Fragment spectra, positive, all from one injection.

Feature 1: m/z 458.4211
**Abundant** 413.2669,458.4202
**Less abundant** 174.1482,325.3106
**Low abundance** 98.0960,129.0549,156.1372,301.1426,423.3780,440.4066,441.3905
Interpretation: Best ion formula, uncertain: C27H56NO4+. RT 5.2 min.

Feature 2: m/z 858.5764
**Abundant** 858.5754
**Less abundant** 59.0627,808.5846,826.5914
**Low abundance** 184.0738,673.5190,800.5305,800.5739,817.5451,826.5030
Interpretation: Best ion formula, uncertain: C50H76N5O7+. This ion alone may not settle the call. RT 5.3 min.

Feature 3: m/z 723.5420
**Abundant** 664.4684 [C36H68NNaO6P+],723.5413 [C39H77N2NaO6P+ precursor]
**Less abundant** 540.4758
**Low abundance** 721.2196
Interpretation: A weak lead: SM 34:2;O2, C39H77N2O6P, [M+Na]+. Confidence 0.56. RT 5.3 min.

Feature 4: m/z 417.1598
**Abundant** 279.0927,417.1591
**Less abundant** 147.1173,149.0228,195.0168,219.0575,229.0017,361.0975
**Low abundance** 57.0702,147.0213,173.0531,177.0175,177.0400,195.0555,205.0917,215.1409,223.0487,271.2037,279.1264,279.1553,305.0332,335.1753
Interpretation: Mass differences fit C4H8 to 361.0975. Low-mass fragments fit 147.1173 C11H15+, 57.0702 C4H9+. No confident formula. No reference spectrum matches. RT 5.2 min.

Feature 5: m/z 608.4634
**Abundant** 184.0735 [C5H15NO4P+],485.3597 [C24H54O7P+],608.4669 [C32H67NO7P+ precursor]
**Less abundant** 445.3677 [C29H49O3+],508.4344 [C31H58NO4+],590.4540 [C32H65NO6P+]
**Low abundance** 124.9972,125.0168,352.2489,353.2555,425.3455,441.2987,463.3111,467.3482,508.3845,508.4752,591.4887
Interpretation: Likely the lipid PC O-24:0 (C32H66NO7P, [M+H]+). Confidence 0.80. RT 5.1 min.

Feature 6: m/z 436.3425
**Abundant** 149.0233 [C8H5O3+],391.2848 [C24H39O4+]
**Less abundant** 167.0328,279.1588 [C16H23O4+],436.3432 [C26H46NO4+ precursor]
**Low abundance** 71.0888,121.0268,191.0698,209.0772,261.1480
Interpretation: Ion C26H46NO4+, likely [M+NH4]+ of C26H42O4; structure open. Class: Benzene and substituted derivatives. This scan alone may not settle the call. Confidence 0.88. RT 5.4 min.

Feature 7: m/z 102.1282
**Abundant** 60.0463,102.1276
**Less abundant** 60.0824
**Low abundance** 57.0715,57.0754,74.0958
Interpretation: Best ion formula, uncertain: C6H16N+. RT 5.1 min.

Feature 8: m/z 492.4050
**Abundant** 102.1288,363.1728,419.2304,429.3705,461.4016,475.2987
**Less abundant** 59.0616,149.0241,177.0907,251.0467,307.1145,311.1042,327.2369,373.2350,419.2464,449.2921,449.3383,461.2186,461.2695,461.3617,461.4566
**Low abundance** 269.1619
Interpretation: Best ion formula, uncertain: C30H54NO4+. RT 5.2 min.

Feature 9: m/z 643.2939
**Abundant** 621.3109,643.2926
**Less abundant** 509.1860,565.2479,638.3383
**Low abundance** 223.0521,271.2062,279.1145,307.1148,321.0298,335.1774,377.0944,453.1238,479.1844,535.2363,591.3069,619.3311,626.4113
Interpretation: Ion C33H50NaO7P2+, likely [M+Na]+ of C33H50O7P2; structure open. Some main peaks are unassigned, so the spectrum may be mixed. RT 5.0 min.

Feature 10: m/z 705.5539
**Abundant** 184.0732 [C5H15NO4P+],705.5544 [C38H78N2O7P+ precursor]
**Less abundant** 701.5584
**Low abundance** 124.9987,185.0768,186.0788,219.1748,632.3348,683.5474,687.5423,703.2955
Interpretation: Ion C38H78N2O7P+, likely [M+H]+ of C38H77N2O7P; structure open. Confidence 0.80. RT 5.3 min.

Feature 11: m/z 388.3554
**Abundant** 352.3576 [C23H46NO+],388.3552 [C24H47NNaO+ precursor]
**Less abundant** 351.2345,368.2607,368.3862,371.3165
**Low abundance** 127.0895,129.0554,351.2110,368.0222,368.2131,368.2293,368.3565,368.4276,371.2363,371.2948
Interpretation: A weak lead: FA 24:1 amide, C24H47NO, [M+Na]+. This ion alone may not settle the call. Confidence 0.56. RT 5.5 min.

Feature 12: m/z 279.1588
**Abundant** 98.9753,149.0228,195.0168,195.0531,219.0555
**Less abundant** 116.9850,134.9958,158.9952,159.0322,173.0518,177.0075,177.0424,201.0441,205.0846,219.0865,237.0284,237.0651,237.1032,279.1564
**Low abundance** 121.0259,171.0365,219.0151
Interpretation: Ion C16H23O4+, likely [M+H]+ of C16H22O4; structure open. RT 5.0 min.

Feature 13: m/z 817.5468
**Abundant** 219.1749 [C15H23O+],564.3439 [C33H46N3O5+],632.3335 [C36H46N3O7+],688.3951 [C40H54N3O7+],723.5411,782.5101 [C48H68N3O6+],817.5482 [C48H73N4O7+ precursor]
**Less abundant** 217.1586 [C15H21O+],260.1641 [C16H22NO2+],346.1760 [C18H24N3O4+],540.4749 [C31H62N3O4+],664.4671 [C40H62N3O5+],744.4576 [C44H62N3O7+]
**Low abundance** 163.1111,179.1063,203.1425,508.2810,526.2892,576.2678,726.4451
Interpretation: Ion C48H73N4O7+, likely [M+NH4]+ of C48H69N3O7; structure open. Class: Benzene and substituted derivatives. Confidence 0.73. RT 5.3 min.
Possible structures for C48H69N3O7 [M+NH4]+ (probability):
  12% CC(C)(C)c1cc(Cn2c(=O)n(Cc3cc(C(C)(C)C)c(O)c(C(C)(C)C)c3)c(=O)n(C(O)c3cc(C(C)(C)C)c(O)c(C(C)(C)C)c3)c2=O)cc(C(C)(C)C)c1O (in silico)
  4% CC(C)(C)c1cc(Cn2c(=O)n(Cc3cc(C(C)(C)C)c(O)c(C(C)(C)C)c3)c(=O)n(Cc3cc(C(C)(C)C)c(O)c(C(C)(C)CO)c3)c2=O)cc(C(C)(C)C)c1O (in silico)
  84% none of these

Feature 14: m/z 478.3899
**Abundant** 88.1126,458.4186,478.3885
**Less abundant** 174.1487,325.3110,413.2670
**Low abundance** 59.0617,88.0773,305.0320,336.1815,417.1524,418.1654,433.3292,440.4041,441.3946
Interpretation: Best ion formula, uncertain: C29H52NO4+. This scan alone may not settle the call. RT 5.2 min.

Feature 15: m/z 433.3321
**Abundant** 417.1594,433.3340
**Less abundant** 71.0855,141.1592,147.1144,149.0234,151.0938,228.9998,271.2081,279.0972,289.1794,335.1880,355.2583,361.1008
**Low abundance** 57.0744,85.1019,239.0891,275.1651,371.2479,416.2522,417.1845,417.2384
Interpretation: Composition C27H45O4+; not identified further. This scan alone may not settle the call. Some main peaks are unassigned, so the spectrum may be mixed. RT 5.2 min.

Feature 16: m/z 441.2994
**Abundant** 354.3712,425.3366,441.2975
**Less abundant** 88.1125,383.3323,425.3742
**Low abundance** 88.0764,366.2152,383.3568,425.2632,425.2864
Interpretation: Best ion formula, uncertain: C26H42NaO4+. This ion alone may not settle the call. Some main peaks are unassigned, so the spectrum may be mixed. RT 5.1 min.

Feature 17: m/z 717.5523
**Abundant** 184.0727 [C5H15NO4P+],616.1777,717.5525 [C39H78N2O7P+ precursor]
**Less abundant** 485.3601,557.1625,608.4646 [C32H67NO7P+]
**Low abundance** 124.9990,186.1823,384.2435,468.3905,498.1529,508.4386,557.1377,590.4655,616.1297,616.4592,616.5817,676.2348,682.5330,699.5501,715.2610
Interpretation: Best ion formula, uncertain: C39H78N2O7P+. This scan alone may not settle the call. Confidence 0.70. RT 5.1 min.

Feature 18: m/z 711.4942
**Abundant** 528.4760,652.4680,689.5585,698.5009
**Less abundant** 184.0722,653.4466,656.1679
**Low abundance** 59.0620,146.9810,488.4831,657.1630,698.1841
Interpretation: Best ion formula, uncertain: C42H67N2O7+. This ion alone may not settle the call. RT 5.5 min.

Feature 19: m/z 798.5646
**Abundant** 391.2839 [C24H39O4+],780.5516 [C44H79NO8P+],798.5634 [C44H81NO9P+ precursor]
**Less abundant** 184.0730 [C5H15NO4P+],355.2614 [C17H40O5P+],373.2724 [C24H37O3+],608.4622
**Low abundance** 149.0231 [C8H5O3+],167.0342 [C8H7O4+],261.1490,279.1580 [C16H23O4+],337.2516,496.3395 [C24H51NO7P+],590.4649,615.4404 [C34H64O7P+],615.4948,648.4218,648.5547,739.4268,739.4801
Interpretation: Ion C44H81NO9P+, likely [M+H]+ of C44H80NO9P; structure open. Class: Glycerophospholipids. Confidence 0.87. RT 5.2 min.

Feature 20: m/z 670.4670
**Abundant** 119.0857 [C9H11+],653.4423 [C40H61O7+],670.4677 [C40H64NO7+ precursor]
**Less abundant** 621.3483,651.3815
**Low abundance** 385.2941,415.1815,519.3685,533.3503,595.3214,623.3570,635.4303,666.3716
Interpretation: Ion C40H64NO7+, likely [M+NH4]+ of C40H60O7; structure open. Confidence 0.77. RT 5.4 min.
Possible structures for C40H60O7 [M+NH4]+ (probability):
  30% CCCCCCCCCCCCCCCCCC(=O)OCC(O)C1OC(c2ccc(C)cc2)OC2COC(c3ccc(C)cc3)OC21
  3% CCCCCCCCCCCCCCCCCC(=O)OCC(O)C1OC(c2ccc(C)c(C)c2)OC2COC(c3ccccc3)OC21 (in silico)
  3% CCCCCCCCCCCCCCCC(=O)OCC(O)C1OC(c2ccc(CC)cc2)OC2COC(c3ccc(CC)cc3)OC21 (in silico)
  64% none of these

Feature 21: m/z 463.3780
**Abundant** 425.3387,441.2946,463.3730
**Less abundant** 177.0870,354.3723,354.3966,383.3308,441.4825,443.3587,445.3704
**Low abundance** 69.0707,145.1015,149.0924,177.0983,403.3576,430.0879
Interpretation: Composition C29H51O4+; not identified further. This scan alone may not settle the call. RT 5.1 min.

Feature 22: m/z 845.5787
**Abundant** 701.5589,754.5377 [C42H77NO8P+],759.5707,845.5766 [C48H82N2O8P+ precursor]
**Less abundant** 184.0733 [C5H15NO4P+],219.1738 [C15H23O+],564.3448 [C31H51NO6P+],704.5599
**Low abundance** 217.1597 [C15H21O+],413.2626,618.4457,625.5248,741.5206,754.4771,754.5836,758.5964,759.4297,759.4849,760.5950,785.4682,786.5276,842.8984
Interpretation: Best ion formula, uncertain: C48H82N2O8P+. This ion alone may not settle the call. Confidence 0.53. RT 5.4 min.

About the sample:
Source: Mus musculus
Study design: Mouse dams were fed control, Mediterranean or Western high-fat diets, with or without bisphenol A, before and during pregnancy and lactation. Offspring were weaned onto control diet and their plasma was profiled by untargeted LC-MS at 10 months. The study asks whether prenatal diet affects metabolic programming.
Material: plasma
Time: 10 months
Treatment: maternal control diet plus BPA
Study: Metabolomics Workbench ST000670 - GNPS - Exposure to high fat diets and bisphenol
Keywords: Metabolomics Workbench, ST000670, MS analysis
Repository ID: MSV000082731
